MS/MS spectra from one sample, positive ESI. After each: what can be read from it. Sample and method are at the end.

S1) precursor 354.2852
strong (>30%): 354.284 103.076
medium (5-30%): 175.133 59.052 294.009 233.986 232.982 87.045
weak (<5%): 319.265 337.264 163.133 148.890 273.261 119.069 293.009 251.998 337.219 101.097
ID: Low-mass fragments fit 163.133 C8H19O3+, 119.069 C5H11O3+, 103.076 C5H11O2+, 101.097 C6H13O+, 87.045 C4H7O2+. Eluted at 14.1 min.

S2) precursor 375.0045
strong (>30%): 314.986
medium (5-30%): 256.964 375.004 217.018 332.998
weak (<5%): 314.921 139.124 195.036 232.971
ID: Reads as inorganic or metal-containing ion. Confidence 0.80. Eluted at 14.1 min.

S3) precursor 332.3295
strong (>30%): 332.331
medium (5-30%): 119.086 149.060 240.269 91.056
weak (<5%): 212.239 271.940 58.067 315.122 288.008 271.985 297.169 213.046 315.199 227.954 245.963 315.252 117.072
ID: Ion formula probably C23H42N+. Eluted at 14.3 min.

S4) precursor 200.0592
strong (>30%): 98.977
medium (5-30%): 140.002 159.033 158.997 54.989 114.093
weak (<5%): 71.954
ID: Likely calcium adduct ion: CaC7H14NO3+. Confidence 0.58. Eluted at 14.4 min.

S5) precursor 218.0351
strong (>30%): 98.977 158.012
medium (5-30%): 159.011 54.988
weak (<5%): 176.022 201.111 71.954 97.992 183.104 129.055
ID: Likely calcium adduct ion: CaC6H12NO5+. Confidence 0.62. Eluted at 14.4 min.

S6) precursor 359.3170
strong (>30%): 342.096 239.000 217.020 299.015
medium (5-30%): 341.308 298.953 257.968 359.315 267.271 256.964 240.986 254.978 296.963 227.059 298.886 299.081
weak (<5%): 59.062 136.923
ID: The ion is C21H43O4+. Eluted at 14.4 min.

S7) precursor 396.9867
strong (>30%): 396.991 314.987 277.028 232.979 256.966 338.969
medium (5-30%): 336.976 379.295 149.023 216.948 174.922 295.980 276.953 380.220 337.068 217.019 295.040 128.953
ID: Reads as inorganic or metal-containing ion. Confidence 0.80. Eluted at 14.5 min.

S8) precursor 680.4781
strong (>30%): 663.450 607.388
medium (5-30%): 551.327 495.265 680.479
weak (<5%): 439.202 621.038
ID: Likely Tris(2,4-di-tert-butylphenyl)phosphate, CC(C)(C)c1ccc(OP(=O)(Oc2ccc(C(C)(C)C)cc2C(C)(C)C)Oc2ccc(C(C)(C)C)cc2C(C)(C)C)c(C(C)(C)C)c1 or a close isomer (C42H63O4P, [M+NH4]+). Confidence 0.78. Eluted at 14.5 min.
Candidates for C42H63O4P [M+NH4]+, with the chance of each: Tris(2,4-di-tert-butylphenyl)phosphate, CC(C)(C)c1ccc(OP(=O)(Oc2ccc(C(C)(C)C)cc2C(C)(C)C)Oc2ccc(C(C)(C)C)cc2C(C)(C)C)c(C(C)(C)C)c1 (0.36) | tris(3,5-ditert-butylphenyl) phosphate, CC(C)(C)c1cc(OP(=O)(Oc2cc(C(C)(C)C)cc(C(C)(C)C)c2)Oc2cc(C(C)(C)C)cc(C(C)(C)C)c2)cc(C(C)(C)C)c1 (0.04) | other (0.60)
Assigned peaks: 439.202 C26H32O4P+ | 495.265 C30H40O4P+ (loss of C12H27N) | 551.327 C34H48O4P+ (loss of C8H19N) | 607.388 C38H56O4P+ (loss of C4H11N) | 663.450 C42H64O4P+ (loss of NH3) | 680.479 C42H67NO4P+ (precursor)

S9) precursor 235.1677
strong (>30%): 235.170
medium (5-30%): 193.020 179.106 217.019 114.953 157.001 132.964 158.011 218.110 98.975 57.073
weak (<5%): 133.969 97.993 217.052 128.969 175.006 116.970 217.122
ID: C15H23O2+; most likely C15H22O2 as [M+H]+. No structure assigned. Eluted at 15.0 min.

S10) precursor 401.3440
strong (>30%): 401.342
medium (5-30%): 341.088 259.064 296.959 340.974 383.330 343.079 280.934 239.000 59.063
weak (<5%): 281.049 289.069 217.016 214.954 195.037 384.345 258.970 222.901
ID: Not annotated. Eluted at 15.2 min.

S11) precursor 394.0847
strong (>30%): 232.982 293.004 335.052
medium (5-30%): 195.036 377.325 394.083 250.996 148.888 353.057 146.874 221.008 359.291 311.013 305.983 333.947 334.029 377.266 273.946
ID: Tentative formulas, best first: C14H17N3NaO9+ (62% of fragment height). Eluted at 15.3 min.

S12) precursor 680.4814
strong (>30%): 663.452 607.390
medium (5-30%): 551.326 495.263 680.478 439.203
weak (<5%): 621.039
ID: Likely Tris(2,4-di-tert-butylphenyl)phosphate, CC(C)(C)c1ccc(OP(=O)(Oc2ccc(C(C)(C)C)cc2C(C)(C)C)Oc2ccc(C(C)(C)C)cc2C(C)(C)C)c(C(C)(C)C)c1 or a close isomer (C42H63O4P, [M+NH4]+). Confidence 0.78. Eluted at 15.9 min.
Candidates for C42H63O4P [M+NH4]+, with the chance of each: Tris(2,4-di-tert-butylphenyl)phosphate, CC(C)(C)c1ccc(OP(=O)(Oc2ccc(C(C)(C)C)cc2C(C)(C)C)Oc2ccc(C(C)(C)C)cc2C(C)(C)C)c(C(C)(C)C)c1 (0.36) | tris(3,5-ditert-butylphenyl) phosphate, CC(C)(C)c1cc(OP(=O)(Oc2cc(C(C)(C)C)cc(C(C)(C)C)c2)Oc2cc(C(C)(C)C)cc(C(C)(C)C)c2)cc(C(C)(C)C)c1 (0.04) | other (0.60)
Assigned peaks: 439.203 C26H32O4P+ | 495.263 C30H40O4P+ (loss of C12H27N) | 551.326 C34H48O4P+ (loss of C8H19N) | 607.390 C38H56O4P+ (loss of C4H11N) | 663.452 C42H64O4P+ (loss of NH3) | 680.478 C42H67NO4P+ (precursor)

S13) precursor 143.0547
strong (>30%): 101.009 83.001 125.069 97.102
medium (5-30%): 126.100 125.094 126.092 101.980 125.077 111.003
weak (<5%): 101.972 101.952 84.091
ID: Losses from the precursor: C3H6 to 101.009. Eluted at 18.3 min.

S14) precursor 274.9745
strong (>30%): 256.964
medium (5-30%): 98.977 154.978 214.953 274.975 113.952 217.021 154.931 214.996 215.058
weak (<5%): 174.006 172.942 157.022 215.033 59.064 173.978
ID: Reads as inorganic or metal-containing ion. Confidence 0.80. Eluted at 19.1 min.

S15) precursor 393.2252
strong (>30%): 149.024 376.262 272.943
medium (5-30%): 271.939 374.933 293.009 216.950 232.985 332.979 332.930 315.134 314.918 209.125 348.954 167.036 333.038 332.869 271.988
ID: Ion formula probably C22H33O6+. Eluted at 19.2 min.

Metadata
Organism: Homo sapiens
Run details: time: baseline before first ECT; treatment: electroconvulsive therapy; material: blood plasma; clinical group: treatment-resistant depression; method: QTOF positive mode
Data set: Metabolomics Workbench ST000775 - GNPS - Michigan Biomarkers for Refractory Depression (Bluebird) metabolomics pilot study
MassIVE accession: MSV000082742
